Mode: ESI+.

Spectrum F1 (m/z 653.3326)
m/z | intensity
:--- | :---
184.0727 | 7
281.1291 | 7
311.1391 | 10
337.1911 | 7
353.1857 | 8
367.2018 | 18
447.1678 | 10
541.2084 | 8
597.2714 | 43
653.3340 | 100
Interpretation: Ion formula probably C34H55O8P2+. Elutes at 1368 s.

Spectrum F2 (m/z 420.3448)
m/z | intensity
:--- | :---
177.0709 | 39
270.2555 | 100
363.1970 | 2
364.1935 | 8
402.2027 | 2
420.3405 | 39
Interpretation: Ion formula probably C26H46NO3+. Elutes at 1574 s.

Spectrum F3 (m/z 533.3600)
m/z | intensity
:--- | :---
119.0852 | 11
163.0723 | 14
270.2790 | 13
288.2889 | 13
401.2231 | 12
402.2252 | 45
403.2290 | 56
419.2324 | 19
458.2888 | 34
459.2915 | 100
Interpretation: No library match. Formula: undetermined. By mass alone: 119.0852 C9H11+. Elutes at 1614 s.

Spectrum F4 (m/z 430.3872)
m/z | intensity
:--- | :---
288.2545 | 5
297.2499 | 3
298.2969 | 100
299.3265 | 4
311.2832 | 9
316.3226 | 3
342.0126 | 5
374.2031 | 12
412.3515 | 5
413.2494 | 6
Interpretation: Ion formula probably C25H52NO4+. A better scan would help confirm this. Elutes at 1635 s.

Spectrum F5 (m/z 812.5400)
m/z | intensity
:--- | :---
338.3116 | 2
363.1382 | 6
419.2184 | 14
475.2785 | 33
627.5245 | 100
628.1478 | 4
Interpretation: Ion formula probably C44H79NO10P+. Likely class: Glycerophospholipids. Elutes at 1752 s.

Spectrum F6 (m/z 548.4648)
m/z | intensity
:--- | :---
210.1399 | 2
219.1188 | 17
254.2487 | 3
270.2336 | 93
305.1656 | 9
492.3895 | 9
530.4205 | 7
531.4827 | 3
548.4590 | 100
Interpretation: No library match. Tentative formulas, best first: C34H62NO4+ (36% of fragment height). Elutes at 1798 s.

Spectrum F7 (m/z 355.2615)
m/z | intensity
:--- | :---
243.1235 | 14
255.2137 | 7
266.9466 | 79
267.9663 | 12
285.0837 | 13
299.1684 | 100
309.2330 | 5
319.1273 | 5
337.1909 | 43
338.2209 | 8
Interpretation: Reads as siloxane background ion. A better scan would help confirm this. Elutes at 2124 s.

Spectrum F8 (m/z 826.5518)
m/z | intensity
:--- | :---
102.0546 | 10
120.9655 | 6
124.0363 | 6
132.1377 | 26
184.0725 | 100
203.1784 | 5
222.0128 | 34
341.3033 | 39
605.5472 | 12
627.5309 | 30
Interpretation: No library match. Formula: undetermined. By mass alone: 132.1377 C7H18NO+, 102.0546 C4H8NO2+. Elutes at 2156 s.

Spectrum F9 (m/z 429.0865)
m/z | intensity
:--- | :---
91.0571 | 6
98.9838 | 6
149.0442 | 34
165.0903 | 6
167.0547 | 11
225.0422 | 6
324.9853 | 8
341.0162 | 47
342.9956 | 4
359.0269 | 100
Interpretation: Reads as siloxane background ion. Elutes at 2168 s.

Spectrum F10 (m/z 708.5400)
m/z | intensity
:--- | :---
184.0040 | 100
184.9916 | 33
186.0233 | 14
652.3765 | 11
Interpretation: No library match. Tentative formulas, best first: C38H80NO6P2+ (83% of fragment height). Elutes at 2310 s.

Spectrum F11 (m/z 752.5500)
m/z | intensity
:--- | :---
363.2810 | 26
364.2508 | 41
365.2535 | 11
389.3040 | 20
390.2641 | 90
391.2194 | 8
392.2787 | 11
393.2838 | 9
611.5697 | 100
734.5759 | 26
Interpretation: Ion formula probably C43H77NO7P+. What was isolated is the M+2 isotope of that ion. Elutes at 2786 s.

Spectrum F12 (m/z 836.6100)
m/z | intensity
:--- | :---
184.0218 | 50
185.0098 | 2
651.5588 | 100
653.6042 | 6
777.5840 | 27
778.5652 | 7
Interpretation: Probably PC 38:2, C46H88NO8P, as [M+Na]+. Another ion of the same compound would help confirm this. Elutes at 3054 s.

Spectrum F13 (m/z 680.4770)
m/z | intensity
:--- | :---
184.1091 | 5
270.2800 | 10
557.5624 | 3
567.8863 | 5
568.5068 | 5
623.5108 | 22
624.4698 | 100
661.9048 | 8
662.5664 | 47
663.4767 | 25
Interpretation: Ion formula probably C42H67NO4P+. Another ion of the same compound would help confirm this. Elutes at 3304 s.

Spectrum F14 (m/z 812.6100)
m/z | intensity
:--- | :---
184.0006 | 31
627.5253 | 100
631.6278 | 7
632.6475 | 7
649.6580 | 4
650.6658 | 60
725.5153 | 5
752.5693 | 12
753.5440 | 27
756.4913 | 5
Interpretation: Ion formula probably C44H88NNaO8P+. Likely class: Glycerophospholipids. Elutes at 3330 s.

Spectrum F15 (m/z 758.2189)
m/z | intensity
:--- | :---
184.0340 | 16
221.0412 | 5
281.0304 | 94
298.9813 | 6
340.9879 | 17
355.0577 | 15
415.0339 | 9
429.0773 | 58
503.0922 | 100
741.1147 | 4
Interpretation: Reads as siloxane background ion. A better scan would help confirm this. Elutes at 3332 s.

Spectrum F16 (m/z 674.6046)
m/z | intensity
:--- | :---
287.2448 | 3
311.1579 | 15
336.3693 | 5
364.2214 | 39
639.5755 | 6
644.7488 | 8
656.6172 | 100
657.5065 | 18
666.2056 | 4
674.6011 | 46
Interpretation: Ion formula probably C43H80NO4+. Another ion of the same compound would help confirm this. Much of the strong signal is not assigned to this ion. Elutes at 3452 s.

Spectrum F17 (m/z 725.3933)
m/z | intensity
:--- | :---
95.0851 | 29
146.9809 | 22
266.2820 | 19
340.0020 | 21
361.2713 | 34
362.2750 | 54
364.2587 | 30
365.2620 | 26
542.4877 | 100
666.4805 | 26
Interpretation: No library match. Formula: undetermined. By mass alone: 95.0851 C7H11+. Elutes at 3461 s.

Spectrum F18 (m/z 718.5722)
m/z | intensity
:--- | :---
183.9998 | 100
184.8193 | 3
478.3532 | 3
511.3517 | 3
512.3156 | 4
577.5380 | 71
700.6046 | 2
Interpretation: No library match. Tentative formulas, best first: C40H81NO7P+ (65% of fragment height). Elutes at 3566 s.

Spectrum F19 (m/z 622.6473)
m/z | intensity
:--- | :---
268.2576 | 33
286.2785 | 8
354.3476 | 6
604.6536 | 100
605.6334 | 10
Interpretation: Ion formula C41H84NO2+; adduct and structure open. A better scan would help confirm this. Much of the strong signal is not assigned to this ion. Elutes at 3713 s.

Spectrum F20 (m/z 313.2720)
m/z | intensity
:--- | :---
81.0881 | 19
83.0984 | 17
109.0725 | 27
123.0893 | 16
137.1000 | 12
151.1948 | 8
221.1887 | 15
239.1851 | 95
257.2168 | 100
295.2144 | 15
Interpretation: Ion formula C19H37O3+; adduct and structure open. A better scan would help confirm this. Much of the strong signal is not assigned to this ion. Elutes at 3762 s.

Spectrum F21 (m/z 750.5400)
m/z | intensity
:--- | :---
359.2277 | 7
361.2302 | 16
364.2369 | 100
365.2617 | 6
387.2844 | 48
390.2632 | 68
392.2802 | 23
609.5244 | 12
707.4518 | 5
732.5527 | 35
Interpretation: Probably PE O-38:6, C43H76NO7P, as [M+H]+. Elutes at 3776 s.

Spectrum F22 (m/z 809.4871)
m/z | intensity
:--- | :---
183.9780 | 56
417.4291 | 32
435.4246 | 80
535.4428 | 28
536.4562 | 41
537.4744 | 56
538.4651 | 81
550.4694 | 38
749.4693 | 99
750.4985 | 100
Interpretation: Ion formula probably C44H70N2NaO10+. Elutes at 3893 s.
Candidates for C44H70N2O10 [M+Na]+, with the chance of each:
  C=C(OC)C(=O)NCC(O)CC(CC=C(C)C=CC(C)CC1OC(CC2CC(OC)CC(C(C)C=C(C)C=CC=CC)O2)C(C)CC1(C)OC(C)=O)OC(N)=O (in silico), p=11%
  something else, p=89%

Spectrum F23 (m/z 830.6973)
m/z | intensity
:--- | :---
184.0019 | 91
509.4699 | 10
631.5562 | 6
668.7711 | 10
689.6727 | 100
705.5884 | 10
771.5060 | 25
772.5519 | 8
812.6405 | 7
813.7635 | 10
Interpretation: Ion formula probably C48H97NO7P+. Elutes at 3910 s.

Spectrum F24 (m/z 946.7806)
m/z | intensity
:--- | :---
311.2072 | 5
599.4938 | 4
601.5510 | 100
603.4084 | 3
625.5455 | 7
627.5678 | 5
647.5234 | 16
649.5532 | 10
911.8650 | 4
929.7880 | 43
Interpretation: Ion C61H104NO6+, likely [M+NH4]+ of C61H100O6; structure open. A better scan would help confirm this. Elutes at 3932 s.

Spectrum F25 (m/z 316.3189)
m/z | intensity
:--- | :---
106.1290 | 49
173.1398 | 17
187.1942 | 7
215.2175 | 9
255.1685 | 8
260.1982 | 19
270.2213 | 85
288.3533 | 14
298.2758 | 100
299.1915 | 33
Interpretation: Ion formula probably C19H42NO2+. Elutes at 4033 s.

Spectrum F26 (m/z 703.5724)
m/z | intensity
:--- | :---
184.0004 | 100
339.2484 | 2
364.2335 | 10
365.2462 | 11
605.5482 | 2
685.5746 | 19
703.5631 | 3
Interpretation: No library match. Tentative formulas, best first: C39H80N2O6P+ (73% of fragment height). Elutes at 4051 s.

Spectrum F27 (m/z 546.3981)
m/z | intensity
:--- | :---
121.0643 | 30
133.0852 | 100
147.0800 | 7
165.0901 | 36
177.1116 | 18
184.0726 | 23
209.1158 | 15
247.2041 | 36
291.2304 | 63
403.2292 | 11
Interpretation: Peaks explained: 291.2304 C19H31O2+, 165.0901 C10H13O2+. [M+NH4]+ of C29H52O8; a weak lead is CCCCCCCCCc1ccc(OCCOCCOCCOCCOCCOCCOCCO)cc1 or something close to it. Elutes at 4056 s.
Candidates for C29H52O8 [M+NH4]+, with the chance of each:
  CCCCCCCCCc1ccc(OCCOCCOCCOCCOCCOCCOCCO)cc1, p=11%
  CCCCCCC(C)(C)c1ccc(OCCOCCOCCOCCOCCOCCOCCO)cc1, p=11%
  something else, p=78%

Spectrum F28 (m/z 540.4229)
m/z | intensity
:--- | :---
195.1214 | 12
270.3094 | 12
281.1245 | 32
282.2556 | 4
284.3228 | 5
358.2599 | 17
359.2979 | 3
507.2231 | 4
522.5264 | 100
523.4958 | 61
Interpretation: Ion formula probably C31H58NO6+. Much of the strong signal is not assigned to this ion. Elutes at 4057 s.

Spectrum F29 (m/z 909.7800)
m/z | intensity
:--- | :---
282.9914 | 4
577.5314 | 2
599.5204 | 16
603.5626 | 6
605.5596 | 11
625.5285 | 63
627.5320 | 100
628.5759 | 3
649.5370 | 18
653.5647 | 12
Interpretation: Ion C57H106NaO6+, likely [M+Na]+ of C57H106O6; structure open. Likely class: Glycerolipids. A better scan would help confirm this. Elutes at 4220 s.

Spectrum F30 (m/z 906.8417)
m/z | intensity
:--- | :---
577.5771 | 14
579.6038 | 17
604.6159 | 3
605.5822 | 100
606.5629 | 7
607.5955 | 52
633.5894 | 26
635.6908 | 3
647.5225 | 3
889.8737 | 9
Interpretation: Ion formula probably C57H112NO6+. Elutes at 4366 s.

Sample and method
Species: Homo sapiens
Acquired on: LTQ Orbitrap Velos
Study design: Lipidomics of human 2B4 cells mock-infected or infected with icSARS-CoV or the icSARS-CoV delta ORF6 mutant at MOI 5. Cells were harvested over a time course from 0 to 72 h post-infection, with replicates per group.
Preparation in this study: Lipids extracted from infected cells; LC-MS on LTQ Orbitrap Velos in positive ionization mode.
Run details: method: lipidomics, positive ionization, LTQ Orbitrap Velos; strain: 2B4; treatment: icSARS-CoV infection; material: cells; time: 0 h post-infection; dose: MOI 5
Study: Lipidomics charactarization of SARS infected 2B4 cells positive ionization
Keywords: proteomics
